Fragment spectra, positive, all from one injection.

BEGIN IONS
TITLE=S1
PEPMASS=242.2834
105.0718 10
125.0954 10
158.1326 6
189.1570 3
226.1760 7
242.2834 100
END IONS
Best ion formula, uncertain: C16H36N+. RT = 160 s

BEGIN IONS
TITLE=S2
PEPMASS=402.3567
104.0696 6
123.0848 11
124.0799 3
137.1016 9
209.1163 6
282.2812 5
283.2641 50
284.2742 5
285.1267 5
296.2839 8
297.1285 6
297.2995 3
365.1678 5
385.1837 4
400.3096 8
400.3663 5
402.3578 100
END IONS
By mass alone: 104.0696 C4H10NO2+. Ranked ion formulas (unconfirmed): C23H48NO4+ (28% of fragment height). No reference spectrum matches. RT = 161 s

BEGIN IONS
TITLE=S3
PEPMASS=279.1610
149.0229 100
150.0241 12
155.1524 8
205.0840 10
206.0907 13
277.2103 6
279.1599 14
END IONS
[M+H]+ of C16H22O4; a weak lead is Butyl isobutyl phthalate, CCCCOC(=O)c1ccccc1C(=O)OCC(C)C or something close to it. Likely class: Benzene and substituted derivatives. This scan alone may not settle the call. RT = 171 s.
Assigned peaks: 149.0229 C8H5O3+; 279.1599 C16H23O4+ (precursor)

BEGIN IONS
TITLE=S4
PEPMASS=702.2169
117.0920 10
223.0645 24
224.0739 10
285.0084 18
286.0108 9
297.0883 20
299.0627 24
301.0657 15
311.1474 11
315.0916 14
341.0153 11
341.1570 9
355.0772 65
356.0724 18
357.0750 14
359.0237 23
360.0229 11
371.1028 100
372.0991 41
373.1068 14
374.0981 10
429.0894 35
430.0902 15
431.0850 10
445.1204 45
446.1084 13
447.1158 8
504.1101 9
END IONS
Reads as siloxane background ion. RT = 209 s

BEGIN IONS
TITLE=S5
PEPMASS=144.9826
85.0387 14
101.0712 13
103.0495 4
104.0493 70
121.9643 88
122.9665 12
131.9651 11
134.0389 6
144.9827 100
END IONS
Reads as inorganic or metal-containing ion. RT = 224 s

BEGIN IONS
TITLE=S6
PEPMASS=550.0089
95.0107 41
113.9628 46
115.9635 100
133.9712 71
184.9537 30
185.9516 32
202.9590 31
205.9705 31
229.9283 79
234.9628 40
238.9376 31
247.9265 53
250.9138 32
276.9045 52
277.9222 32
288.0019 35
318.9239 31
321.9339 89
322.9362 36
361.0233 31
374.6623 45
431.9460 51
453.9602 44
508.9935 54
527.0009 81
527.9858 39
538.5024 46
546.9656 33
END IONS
No formula scored well. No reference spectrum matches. RT = 529 s

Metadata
Instrument: maXis
Run type: blank
Data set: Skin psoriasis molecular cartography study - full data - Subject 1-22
